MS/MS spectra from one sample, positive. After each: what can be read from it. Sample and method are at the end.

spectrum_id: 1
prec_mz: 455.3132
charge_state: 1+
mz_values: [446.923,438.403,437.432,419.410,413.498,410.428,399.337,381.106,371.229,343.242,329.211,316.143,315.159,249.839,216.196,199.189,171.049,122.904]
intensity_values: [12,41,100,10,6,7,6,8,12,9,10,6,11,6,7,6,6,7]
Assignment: Best ion formula, uncertain: C27H44NaO4+. This scan alone may not settle the call. Some main peaks are unassigned, so the spectrum may be mixed. Observed at 2645 s.

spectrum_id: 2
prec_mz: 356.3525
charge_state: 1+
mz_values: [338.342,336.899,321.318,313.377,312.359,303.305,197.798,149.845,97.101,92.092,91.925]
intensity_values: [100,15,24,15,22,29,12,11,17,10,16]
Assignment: Peaks explained: 338.342 C22H44NO+, 303.305 C22H39+, 97.101 C7H13+. Composition C22H46NO2+; not identified further. Estimated probability 1.00. Observed at 2659 s.

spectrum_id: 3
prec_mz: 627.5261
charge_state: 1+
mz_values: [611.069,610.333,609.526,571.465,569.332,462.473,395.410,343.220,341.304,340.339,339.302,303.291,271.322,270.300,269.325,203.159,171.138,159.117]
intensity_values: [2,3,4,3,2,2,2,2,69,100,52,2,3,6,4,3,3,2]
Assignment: Best ion formula, uncertain: C41H69O4+. What was isolated is the M+2 isotope of that ion. Observed at 2659 s.

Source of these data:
Species: Homo sapiens
Instrument: LTQ Orbitrap Velos
Preparation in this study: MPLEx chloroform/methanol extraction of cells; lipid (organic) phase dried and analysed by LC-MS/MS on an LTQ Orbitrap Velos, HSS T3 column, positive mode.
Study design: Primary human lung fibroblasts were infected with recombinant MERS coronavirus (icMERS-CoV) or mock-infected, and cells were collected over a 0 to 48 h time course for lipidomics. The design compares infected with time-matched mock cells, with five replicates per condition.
Treatment: mock infection (no virus)
Time: 0 h
Material: primary lung fibroblasts
Method: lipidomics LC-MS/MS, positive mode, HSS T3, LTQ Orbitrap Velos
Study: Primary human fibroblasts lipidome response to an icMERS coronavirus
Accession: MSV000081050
